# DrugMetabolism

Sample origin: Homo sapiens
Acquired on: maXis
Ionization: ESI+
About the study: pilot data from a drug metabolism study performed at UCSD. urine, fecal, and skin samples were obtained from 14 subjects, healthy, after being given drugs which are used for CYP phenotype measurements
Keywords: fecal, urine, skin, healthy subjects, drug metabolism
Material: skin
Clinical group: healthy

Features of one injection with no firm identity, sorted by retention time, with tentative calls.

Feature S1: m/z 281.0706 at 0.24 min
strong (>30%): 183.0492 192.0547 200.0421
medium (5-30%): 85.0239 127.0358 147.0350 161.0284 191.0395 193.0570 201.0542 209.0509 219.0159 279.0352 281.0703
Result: Likely calcium adduct ion: CaC12H17O5+. Estimated probability 0.55.

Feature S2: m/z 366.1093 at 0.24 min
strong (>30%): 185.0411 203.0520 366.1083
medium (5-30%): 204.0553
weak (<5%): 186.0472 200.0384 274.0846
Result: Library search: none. Tentative formulas, best first: C16H20N3O5S+ 0.12.

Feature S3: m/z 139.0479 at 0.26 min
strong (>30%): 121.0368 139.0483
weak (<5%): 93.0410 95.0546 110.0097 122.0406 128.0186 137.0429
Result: The ion is C4H8N2NaO2+. A better scan would help confirm this. Estimated probability 0.96.
Assigned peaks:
  m/z 121.0368 C4H6N2NaO+

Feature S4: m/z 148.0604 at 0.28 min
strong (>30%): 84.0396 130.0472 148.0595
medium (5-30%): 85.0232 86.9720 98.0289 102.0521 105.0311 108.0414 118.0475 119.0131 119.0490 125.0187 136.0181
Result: The ion is C5H10NO4+.

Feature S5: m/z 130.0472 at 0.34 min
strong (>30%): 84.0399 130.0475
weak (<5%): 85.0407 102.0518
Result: The ion is C3H9NNaO3+. A better scan would help confirm this.

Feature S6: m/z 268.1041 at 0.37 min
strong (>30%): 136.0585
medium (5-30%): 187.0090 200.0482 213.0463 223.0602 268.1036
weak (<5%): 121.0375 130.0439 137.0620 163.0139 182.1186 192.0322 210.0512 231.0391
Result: Best ion formula, uncertain: C10H14N5O4+. Estimated probability 0.68.
Candidates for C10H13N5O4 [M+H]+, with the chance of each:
  Adenosine, Nc1ncnc2c1ncn2C1OC(CO)C(O)C1O: 0.23
  none of these: 0.77
Assigned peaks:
  m/z 210.0512 C8H8N3O4+
  m/z 268.1036 C10H14N5O4+ (precursor)

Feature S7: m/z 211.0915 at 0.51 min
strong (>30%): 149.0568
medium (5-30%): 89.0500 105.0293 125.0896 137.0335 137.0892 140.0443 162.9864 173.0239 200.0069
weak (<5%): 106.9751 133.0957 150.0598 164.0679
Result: Best ion formula, uncertain: C9H16NaO4+. A better scan would help confirm this. Estimated probability 0.77.
Assigned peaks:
  m/z 105.0293 C5H6NaO+
  m/z 149.0568 C7H10NaO2+

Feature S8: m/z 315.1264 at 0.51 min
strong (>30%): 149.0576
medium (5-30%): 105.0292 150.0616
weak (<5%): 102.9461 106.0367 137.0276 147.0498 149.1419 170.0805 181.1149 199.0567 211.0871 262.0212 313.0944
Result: [M+H]+ of C18H18O5, probably Diethylene glycol dibenzoate, O=C(OCCOCCOC(=O)c1ccccc1)c1ccccc1. Estimated probability 0.87.
Candidates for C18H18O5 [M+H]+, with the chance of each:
  Diethylene glycol dibenzoate, O=C(OCCOCCOC(=O)c1ccccc1)c1ccccc1: 0.87
  none of these: 0.13
Assigned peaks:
  m/z 149.0576 C9H9O2+ (*CCOC(=O)c1ccccc1)

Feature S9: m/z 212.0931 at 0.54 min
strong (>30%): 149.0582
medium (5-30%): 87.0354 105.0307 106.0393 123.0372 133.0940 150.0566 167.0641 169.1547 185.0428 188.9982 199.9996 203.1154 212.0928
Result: Ion C10H14NO4+, likely [M+NH4]+ of C10H10O4; structure open. A better scan would help confirm this. Estimated probability 0.73.
Candidates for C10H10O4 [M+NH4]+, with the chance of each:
  2-formyloxyethyl benzoate, O=COCCOC(=O)c1ccccc1 (in silico): 0.14
  none of these: 0.86
Assigned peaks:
  m/z 149.0582 C9H9O2+
  m/z 212.0928 C10H14NO4+ (precursor)

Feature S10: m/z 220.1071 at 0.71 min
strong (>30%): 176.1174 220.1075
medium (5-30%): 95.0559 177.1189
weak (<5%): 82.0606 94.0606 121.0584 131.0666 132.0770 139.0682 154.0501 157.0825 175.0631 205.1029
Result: Best ion formula, uncertain: C11H14N3O2+. This spectrum alone may not be enough to confirm it. Estimated probability 0.67.
Assigned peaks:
  m/z 132.0770 C4H10N3O2+
  m/z 176.1174 C10H14N3+
  m/z 220.1075 C11H14N3O2+ (precursor)

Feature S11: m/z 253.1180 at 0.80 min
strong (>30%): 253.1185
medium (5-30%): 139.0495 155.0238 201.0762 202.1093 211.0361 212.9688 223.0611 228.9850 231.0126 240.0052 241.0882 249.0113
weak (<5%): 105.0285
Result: Best ion formula, uncertain: C12H17N2O4+. A better scan would help confirm this.

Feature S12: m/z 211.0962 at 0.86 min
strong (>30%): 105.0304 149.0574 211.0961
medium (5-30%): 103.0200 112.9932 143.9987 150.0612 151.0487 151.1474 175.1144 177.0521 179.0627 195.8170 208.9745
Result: Tentatively 2-(2-Hydroxyethoxy)ethyl benzoate, O=C(OCCOCCO)c1ccccc1 (C11H14O4, [M+H]+). Estimated probability 0.52.
Candidates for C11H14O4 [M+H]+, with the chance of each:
  2-(2-Hydroxyethoxy)ethyl benzoate, O=C(OCCOCCO)c1ccccc1: 0.52
  none of these: 0.48
Assigned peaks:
  m/z 149.0574 C9H9O2+
  m/z 177.0521 C10H9O3+
  m/z 211.0961 C11H15O4+ (precursor)

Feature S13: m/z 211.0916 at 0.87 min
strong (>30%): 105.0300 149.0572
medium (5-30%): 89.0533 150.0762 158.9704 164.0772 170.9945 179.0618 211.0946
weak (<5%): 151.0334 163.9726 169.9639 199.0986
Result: Best ion formula, uncertain: C9H16NaO4+. A better scan would help confirm this. Estimated probability 0.71.
Assigned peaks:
  m/z 105.0300 C5H6NaO+
  m/z 149.0572 C7H10NaO2+
  m/z 211.0946 C9H16NaO4+ (precursor)

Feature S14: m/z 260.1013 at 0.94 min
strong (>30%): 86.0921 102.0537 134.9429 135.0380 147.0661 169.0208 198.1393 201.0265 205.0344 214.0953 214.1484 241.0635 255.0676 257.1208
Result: Best ion formula, uncertain: C13H14N3O3+. A better scan would help confirm this. Much of the strong signal is not assigned to this ion.

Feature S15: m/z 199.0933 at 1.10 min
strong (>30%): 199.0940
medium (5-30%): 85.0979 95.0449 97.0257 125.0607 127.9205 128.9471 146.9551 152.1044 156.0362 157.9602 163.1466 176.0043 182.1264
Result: Best ion formula, uncertain: C8H16NaO4+. Another ion of the same compound would help confirm this.

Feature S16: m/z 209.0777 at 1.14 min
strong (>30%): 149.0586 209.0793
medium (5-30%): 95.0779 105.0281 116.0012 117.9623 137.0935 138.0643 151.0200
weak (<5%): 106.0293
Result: Best ion formula, uncertain: C9H14NaO4+. A better scan would help confirm this.

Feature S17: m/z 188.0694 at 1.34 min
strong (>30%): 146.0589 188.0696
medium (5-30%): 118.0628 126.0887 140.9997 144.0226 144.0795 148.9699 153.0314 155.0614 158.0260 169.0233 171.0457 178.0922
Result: The ion is C11H10NO2+.

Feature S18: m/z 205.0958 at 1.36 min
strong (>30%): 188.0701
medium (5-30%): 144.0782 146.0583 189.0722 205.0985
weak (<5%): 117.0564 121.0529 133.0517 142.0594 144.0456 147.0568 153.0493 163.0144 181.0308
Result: [M+H]+ of C11H12N2O2, probably Tryptophan, NC(Cc1c[nH]c2ccccc12)C(=O)O. Likely class: Indoles and derivatives. A better scan would help confirm this. Estimated probability 0.87.
Candidates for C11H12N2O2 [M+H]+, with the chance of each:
  Tryptophan, NC(Cc1c[nH]c2ccccc12)C(=O)O: 0.87
  none of these: 0.13
Assigned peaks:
  m/z 146.0583 C9H8NO+
  m/z 188.0701 C11H10NO2+
  m/z 205.0985 C11H13N2O2+ (precursor)

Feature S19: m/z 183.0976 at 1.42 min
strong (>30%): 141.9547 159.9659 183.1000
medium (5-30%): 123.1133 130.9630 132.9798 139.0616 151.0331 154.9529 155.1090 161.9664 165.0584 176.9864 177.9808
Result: Reads as inorganic or metal-containing ion. A better scan would help confirm this. Estimated probability 0.78.

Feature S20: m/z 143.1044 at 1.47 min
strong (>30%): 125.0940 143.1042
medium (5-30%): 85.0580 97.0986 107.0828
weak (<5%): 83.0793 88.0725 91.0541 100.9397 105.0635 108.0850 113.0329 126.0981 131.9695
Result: Best ion formula, uncertain: C6H16NaO2+. Another ion of the same compound would help confirm this. Estimated probability 0.83.
Assigned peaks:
  m/z 125.0940 C6H14NaO+
  m/z 143.1042 C6H16NaO2+ (precursor)

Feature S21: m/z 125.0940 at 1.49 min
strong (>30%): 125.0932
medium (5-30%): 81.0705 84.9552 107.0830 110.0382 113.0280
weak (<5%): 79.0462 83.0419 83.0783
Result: Tentatively 1-Hexanol, CCCCCCO (C6H14O, [M+Na]+).

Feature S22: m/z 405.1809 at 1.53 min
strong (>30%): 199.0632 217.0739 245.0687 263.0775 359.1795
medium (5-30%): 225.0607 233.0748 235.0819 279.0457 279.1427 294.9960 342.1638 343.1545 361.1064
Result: Best ion formula, uncertain: C24H25N2O4+. A better scan would help confirm this. Estimated probability 0.76.
Assigned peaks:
  m/z 217.0739 C15H9N2+
  m/z 245.0687 C16H9N2O+

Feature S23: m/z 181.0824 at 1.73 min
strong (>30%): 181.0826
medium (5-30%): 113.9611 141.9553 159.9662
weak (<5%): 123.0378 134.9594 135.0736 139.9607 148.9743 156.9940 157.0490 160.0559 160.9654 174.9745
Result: Reads as inorganic or metal-containing ion. A better scan would help confirm this. Estimated probability 0.75.

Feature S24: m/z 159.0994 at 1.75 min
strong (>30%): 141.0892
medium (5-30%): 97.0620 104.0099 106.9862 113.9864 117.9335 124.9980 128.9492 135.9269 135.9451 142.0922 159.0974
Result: Best ion formula, uncertain: C6H16NaO3+. Another ion of the same compound would help confirm this. Estimated probability 0.56.
Assigned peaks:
  m/z 97.0620 C4H10NaO+
  m/z 141.0892 C6H14NaO2+
  m/z 159.0974 C6H16NaO3+ (precursor)

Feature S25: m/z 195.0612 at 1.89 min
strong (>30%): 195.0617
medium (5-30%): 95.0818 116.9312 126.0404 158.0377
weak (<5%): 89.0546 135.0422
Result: Best ion formula, uncertain: C8H12NaO4+. A better scan would help confirm this.

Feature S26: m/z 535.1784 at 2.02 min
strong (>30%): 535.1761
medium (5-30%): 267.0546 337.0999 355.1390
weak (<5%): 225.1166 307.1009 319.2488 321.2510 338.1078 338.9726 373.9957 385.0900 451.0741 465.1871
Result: Best ion formula, uncertain: C25H26F3N4O6+. A better scan would help confirm this. Estimated probability 0.78.
Assigned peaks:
  m/z 465.1871 C25H26FN4O4+
  m/z 535.1761 C25H26F3N4O6+ (precursor)

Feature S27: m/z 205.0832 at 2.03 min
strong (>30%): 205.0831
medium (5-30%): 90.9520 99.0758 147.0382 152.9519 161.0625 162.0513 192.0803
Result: Best ion formula, uncertain: C10H14NaO3+. A better scan would help confirm this.

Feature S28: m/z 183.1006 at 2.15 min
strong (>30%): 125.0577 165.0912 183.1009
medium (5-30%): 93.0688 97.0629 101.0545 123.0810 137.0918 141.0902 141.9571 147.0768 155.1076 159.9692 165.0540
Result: Ion C10H15O3+, likely [M+H]+ of C10H14O3; structure open. Estimated probability 0.76.
Candidates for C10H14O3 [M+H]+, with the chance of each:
  2-(2-oxopropyl)-3-propan-2-yl-2H-furan-5-one, CC(=O)CC1OC(=O)C=C1C(C)C: 0.10
  UNII-14V1A0283O, CC(=O)CCC1=CC(=O)OC1(C)C: 0.08
  3-[(E)-hex-2-enyl]oxolane-2,5-dione, CCCC=CCC1CC(=O)OC1=O: 0.05
  5-(2-oxopropyl)-5-propan-2-ylfuran-2-one, CC(=O)CC1(C(C)C)C=CC(=O)O1: 0.04
  none of these: 0.73
Assigned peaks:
  m/z 93.0688 C7H9+
  m/z 97.0629 C6H9O+
  m/z 123.0810 C8H11O+
  m/z 125.0577 C7H9O2+
  m/z 141.0902 C8H13O2+
  m/z 155.1076 C9H15O2+
  m/z 165.0912 C10H13O2+
  m/z 183.1009 C10H15O3+ (precursor)

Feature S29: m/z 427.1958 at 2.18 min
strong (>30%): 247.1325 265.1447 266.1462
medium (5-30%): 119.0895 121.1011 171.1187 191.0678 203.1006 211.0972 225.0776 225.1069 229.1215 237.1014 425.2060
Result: Ion C21H31O9+, likely [M+H]+ of C21H30O9; structure open. A better scan would help confirm this. Estimated probability 0.89.
Assigned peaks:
  m/z 121.1011 C9H13+
  m/z 191.0678 C11H11O3+
  m/z 211.0972 C11H15O4+
  m/z 229.1215 C15H17O2+
  m/z 247.1325 C15H19O3+
  m/z 265.1447 C15H21O4+
